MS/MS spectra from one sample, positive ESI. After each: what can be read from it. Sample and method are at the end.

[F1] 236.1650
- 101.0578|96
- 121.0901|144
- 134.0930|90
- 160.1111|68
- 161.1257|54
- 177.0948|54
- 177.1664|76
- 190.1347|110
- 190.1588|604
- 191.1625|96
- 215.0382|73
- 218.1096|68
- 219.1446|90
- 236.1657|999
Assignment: Likely formula C14H21NO2 ([M+H]+, ion C14H22NO2+). (p = 0.79). RT = 309 s.
Assigned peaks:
236.1657: C14H22NO2+ (precursor)
190.1588: C13H20N+ loss of CH2O2
160.1111: C11H14N+ loss of C3H8O2

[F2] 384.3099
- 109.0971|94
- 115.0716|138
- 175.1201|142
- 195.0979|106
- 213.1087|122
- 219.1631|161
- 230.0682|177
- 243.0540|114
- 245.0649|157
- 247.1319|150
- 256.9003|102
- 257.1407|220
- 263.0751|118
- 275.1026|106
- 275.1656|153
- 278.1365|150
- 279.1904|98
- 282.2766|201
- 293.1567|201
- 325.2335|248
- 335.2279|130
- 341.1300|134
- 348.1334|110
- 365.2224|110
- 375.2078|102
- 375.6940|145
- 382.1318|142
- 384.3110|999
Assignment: Ion formula probably C22H42NO4+. This scan alone may not settle the call. Some main peaks are unassigned, so the spectrum may be mixed. RT = 326 s

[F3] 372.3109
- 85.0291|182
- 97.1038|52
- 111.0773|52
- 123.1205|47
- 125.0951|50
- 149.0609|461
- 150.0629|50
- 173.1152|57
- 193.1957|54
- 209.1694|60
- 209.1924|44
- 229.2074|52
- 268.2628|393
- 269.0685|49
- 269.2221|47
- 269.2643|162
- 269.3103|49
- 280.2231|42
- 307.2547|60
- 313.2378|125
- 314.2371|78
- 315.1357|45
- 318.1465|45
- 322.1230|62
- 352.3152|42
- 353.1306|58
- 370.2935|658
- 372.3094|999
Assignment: Ion formula probably C21H42NO4+. (p = 0.58). RT = 324 s.
Assigned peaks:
372.3094: C21H42NO4+ (precursor)
313.2378: C18H33O4+ loss of C3H9N
268.2628: C17H34NO+
209.1924: C14H25O+
193.1957: C14H25+
173.1152: C9H17O3+
149.0609: C9H9O2+
125.0951: C8H13O+
85.0291: C4H5O2+

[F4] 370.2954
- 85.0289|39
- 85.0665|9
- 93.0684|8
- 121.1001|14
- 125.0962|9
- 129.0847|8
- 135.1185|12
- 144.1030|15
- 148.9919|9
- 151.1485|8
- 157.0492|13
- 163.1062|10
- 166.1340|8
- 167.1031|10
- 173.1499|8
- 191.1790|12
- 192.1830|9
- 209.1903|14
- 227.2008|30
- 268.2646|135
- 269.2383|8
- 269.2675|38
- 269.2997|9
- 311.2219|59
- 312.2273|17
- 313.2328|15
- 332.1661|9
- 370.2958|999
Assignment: Ion formula probably C21H40NO4+. (p = 0.81). RT = 321 s.
Assigned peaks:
370.2958: C21H40NO4+ (precursor)
311.2219: C18H31O4+ loss of C3H9N
268.2646: C17H34NO+
227.2008: C14H27O2+
209.1903: C14H25O+
191.1790: C14H23+
157.0492: C7H9O4+
151.1485: C11H19+
144.1030: C7H14NO2+
135.1185: C10H15+
125.0962: C8H13O+
121.1001: C9H13+
93.0684: C7H9+
85.0665: C5H9O+
85.0289: C4H5O2+

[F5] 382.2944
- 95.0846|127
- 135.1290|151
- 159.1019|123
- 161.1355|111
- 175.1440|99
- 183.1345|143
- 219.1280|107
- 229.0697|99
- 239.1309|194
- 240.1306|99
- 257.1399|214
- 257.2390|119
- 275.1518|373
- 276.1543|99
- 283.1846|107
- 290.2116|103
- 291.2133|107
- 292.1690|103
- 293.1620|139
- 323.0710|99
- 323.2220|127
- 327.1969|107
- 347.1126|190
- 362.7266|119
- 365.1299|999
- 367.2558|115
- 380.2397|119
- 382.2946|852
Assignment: Ion formula probably C22H40NO4+. This scan alone may not settle the call. Some main peaks are unassigned, so the spectrum may be mixed. RT = 319 s

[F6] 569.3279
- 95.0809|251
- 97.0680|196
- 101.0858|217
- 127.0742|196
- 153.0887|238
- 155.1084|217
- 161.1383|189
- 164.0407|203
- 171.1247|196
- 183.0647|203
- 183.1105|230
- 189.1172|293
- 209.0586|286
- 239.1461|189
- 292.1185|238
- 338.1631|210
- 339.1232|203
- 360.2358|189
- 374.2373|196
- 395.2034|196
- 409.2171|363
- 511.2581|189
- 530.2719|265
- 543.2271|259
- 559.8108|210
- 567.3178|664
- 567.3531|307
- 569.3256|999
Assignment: Ion formula C28H50NaO10+; adduct and structure open. This ion alone may not settle the call. RT = 303 s

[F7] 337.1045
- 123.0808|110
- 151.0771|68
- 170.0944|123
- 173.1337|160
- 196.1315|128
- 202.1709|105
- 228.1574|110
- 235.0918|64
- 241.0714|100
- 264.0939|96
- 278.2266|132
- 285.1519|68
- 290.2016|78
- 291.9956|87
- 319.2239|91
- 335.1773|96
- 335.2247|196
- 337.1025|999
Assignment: Ion formula probably C18H18NaO5+. This ion alone may not settle the call. RT = 327 s

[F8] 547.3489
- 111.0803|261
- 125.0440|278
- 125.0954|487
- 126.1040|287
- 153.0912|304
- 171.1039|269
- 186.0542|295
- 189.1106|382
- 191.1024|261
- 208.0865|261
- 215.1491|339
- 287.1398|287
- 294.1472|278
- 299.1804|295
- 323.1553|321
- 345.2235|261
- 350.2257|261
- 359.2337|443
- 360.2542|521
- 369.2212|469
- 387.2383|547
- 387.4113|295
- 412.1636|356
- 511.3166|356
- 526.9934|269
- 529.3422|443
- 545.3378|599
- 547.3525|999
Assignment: Ion formula C28H51O10+; adduct and structure open. This scan alone may not settle the call. (p = 0.90). RT = 303 s.
Assigned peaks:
547.3525: C28H51O10+ (precursor)
529.3422: C28H49O9+ loss of H2O
387.2383: C20H35O7+
345.2235: C18H33O6+
299.1804: C23H23+
287.1398: C21H19O+
189.1106: C9H17O4+
153.0912: C9H13O2+
125.0954: C8H13O+
125.0440: C3H9O5+
111.0803: C7H11O+

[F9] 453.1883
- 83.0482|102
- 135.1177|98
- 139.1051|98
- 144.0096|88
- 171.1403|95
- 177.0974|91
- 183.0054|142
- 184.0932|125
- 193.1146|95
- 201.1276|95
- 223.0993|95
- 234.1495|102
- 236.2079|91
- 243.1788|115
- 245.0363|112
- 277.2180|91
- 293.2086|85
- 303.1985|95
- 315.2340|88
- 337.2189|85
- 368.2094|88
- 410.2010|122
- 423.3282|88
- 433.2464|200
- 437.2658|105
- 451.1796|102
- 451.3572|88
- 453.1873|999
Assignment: Ion formula C24H30NaO7+; adduct and structure open. This ion alone may not settle the call. RT = 297 s

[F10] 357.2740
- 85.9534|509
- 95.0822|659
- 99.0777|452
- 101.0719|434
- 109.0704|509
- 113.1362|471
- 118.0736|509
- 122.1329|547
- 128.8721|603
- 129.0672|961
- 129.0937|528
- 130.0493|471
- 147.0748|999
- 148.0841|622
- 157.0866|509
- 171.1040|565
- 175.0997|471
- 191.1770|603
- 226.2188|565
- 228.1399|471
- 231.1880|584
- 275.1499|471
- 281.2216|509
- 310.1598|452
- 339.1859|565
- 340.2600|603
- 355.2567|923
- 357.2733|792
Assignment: Ion formula probably C19H37N2O4+. This scan alone may not settle the call. RT = 317 s

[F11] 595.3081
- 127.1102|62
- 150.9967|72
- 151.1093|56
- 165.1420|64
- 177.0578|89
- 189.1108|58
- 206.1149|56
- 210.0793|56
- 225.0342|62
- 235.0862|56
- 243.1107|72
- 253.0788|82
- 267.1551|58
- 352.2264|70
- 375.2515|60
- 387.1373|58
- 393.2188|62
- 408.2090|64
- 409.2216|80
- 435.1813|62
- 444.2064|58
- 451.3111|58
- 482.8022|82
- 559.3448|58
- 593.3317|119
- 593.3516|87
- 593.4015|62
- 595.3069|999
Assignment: Ion formula probably C29H48NaO11+. This ion alone may not settle the call. RT = 299 s

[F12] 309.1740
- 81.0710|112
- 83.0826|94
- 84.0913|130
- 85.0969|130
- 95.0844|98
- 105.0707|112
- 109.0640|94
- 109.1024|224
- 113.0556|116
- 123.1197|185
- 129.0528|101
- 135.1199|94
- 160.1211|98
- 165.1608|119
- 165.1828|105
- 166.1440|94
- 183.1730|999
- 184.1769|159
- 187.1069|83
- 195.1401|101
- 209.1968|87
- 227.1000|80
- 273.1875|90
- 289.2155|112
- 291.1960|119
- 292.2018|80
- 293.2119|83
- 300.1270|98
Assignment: Ion formula probably C14H29O5S+. (p = 0.58). RT = 315 s.
Assigned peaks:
195.1401: C12H19O2+
183.1730: C12H23O+
129.0528: C6H9O3+
109.1024: C8H13+
109.0640: C7H9O+
105.0707: C8H9+
95.0844: C7H11+
81.0710: C6H9+
Possible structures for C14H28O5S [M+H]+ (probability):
2-dodecanoyloxyethanesulfonic acid, CCCCCCCCCCCC(=O)OCCS(=O)(=O)O (0.38)
2-hydroxyethylsulfonyl dodecanoate, CCCCCCCCCCCC(=O)OS(=O)(=O)CCO (0.04)
2-(5-propan-2-ylnonanoyloxy)ethanesulfonic acid, CCCCC(CCCC(=O)OCCS(=O)(=O)O)C(C)C (0.04)
other (0.54)

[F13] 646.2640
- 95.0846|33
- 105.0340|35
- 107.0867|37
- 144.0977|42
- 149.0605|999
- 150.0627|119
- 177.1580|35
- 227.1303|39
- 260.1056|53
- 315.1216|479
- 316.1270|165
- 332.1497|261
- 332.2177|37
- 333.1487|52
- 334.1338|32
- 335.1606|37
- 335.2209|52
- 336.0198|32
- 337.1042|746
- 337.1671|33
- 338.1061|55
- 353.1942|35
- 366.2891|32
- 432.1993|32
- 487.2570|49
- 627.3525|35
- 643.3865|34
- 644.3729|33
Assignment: [2M+NH4]+ of C18H18O5; best candidate, uncertain: Diethylene glycol dibenzoate, O=C(OCCOCCOC(=O)c1ccccc1)c1ccccc1. This ion alone may not settle the call. (p = 0.67). RT = 325 s.
Assigned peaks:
335.2209: C20H31O4+
333.1487: C22H21O3+
332.1497: C18H22NO5+
315.1216: C18H19O5+
260.1056: C18H14NO+
149.0605: C9H9O2+

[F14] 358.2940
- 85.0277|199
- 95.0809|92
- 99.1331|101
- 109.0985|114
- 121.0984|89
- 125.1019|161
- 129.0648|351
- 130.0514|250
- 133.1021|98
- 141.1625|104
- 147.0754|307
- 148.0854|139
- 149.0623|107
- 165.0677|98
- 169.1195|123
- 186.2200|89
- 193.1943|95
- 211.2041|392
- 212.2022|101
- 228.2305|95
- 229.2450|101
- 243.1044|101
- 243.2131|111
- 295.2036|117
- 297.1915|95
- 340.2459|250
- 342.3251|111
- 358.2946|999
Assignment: Ion formula probably C20H40NO4+. This scan alone may not settle the call. RT = 316 s

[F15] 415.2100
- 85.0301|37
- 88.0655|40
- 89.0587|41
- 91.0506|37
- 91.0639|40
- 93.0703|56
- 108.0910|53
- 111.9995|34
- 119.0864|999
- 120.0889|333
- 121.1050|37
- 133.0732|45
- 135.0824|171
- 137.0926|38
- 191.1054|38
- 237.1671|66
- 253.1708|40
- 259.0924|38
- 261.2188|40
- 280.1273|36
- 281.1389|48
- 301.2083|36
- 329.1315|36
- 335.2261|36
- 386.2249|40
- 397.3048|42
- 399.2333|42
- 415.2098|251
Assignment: Likely formula C24H30O6 ([M+H]+, ion C24H31O6+). (p = 0.82). RT = 310 s.
Assigned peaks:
415.2098: C24H31O6+ (precursor)
281.1389: C15H21O5+
135.0824: C9H11O+
119.0864: C9H11+
93.0703: C7H9+

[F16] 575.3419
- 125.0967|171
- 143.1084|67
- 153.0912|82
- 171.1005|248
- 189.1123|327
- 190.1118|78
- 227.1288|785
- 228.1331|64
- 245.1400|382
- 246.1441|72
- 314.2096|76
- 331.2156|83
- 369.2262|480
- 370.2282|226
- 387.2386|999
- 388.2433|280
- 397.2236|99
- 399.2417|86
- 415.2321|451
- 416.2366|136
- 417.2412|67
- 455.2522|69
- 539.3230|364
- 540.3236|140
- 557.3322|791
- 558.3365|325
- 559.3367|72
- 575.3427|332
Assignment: Ion formula probably C29H51O11+. RT = 308 s.
Assigned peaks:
575.3427: C29H51O11+ (precursor)
557.3322: C29H49O10+ loss of H2O
539.3230: C29H47O9+ loss of 2 H2O
455.2522: C20H39O11+
415.2321: C21H35O8+
399.2417: C21H35O7+
397.2236: C21H33O7+
387.2386: C20H35O7+
369.2262: C20H33O6+
331.2156: C17H31O6+
245.1400: C12H21O5+
227.1288: C12H19O4+
189.1123: C9H17O4+
171.1005: C9H15O3+
153.0912: C9H13O2+
143.1084: C8H15O2+
125.0967: C8H13O+

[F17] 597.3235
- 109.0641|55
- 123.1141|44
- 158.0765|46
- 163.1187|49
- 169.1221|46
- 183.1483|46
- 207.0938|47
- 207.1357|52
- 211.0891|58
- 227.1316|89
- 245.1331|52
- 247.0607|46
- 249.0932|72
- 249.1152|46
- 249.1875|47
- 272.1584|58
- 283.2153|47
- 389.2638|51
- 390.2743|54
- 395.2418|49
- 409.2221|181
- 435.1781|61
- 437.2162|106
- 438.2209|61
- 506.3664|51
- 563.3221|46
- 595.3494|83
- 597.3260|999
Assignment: Ion formula probably C29H50NaO11+. RT = 309 s.
Assigned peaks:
597.3260: C29H50NaO11+ (precursor)
437.2162: C21H34NaO8+
389.2638: C22H38NaO4+
249.1875: C16H25O2+
249.1152: C14H17O4+
169.1221: C10H17O2+

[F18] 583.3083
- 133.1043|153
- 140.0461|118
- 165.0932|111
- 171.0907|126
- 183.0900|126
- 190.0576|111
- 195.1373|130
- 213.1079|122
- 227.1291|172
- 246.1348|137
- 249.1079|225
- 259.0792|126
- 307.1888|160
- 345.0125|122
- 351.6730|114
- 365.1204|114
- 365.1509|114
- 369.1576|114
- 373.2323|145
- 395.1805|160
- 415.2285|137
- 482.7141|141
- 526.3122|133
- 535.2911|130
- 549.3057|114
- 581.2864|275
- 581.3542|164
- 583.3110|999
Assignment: Ion formula C28H48NaO11+; adduct and structure open. This ion alone may not settle the call. RT = 298 s

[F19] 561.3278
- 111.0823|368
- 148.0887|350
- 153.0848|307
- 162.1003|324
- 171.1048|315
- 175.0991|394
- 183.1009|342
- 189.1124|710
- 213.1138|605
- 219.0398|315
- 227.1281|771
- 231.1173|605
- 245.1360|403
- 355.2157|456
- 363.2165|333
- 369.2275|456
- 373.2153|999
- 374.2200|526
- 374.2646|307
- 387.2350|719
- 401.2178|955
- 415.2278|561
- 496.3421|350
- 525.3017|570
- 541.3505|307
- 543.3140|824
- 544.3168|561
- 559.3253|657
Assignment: Ion formula probably C28H49O11+. This scan alone may not settle the call. (p = 0.90). RT = 298 s.
Assigned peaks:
543.3140: C28H47O10+ loss of H2O
525.3017: C28H45O9+ loss of 2 H2O
401.2178: C20H33O8+
387.2350: C20H35O7+
369.2275: C20H33O6+
355.2157: C19H31O6+
245.1360: C12H21O5+
231.1173: C18H15+
227.1281: C12H19O4+
213.1138: C11H17O4+
189.1124: C9H17O4+
183.1009: C10H15O3+
111.0823: C7H11O+

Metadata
Organism or sample type: Homo sapiens
MS platform: maXis
Material: skin swab, armpit
Time: Week 10
Clinical group: healthy
Method: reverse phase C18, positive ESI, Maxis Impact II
Data set: Lululemon clothes study
Accession: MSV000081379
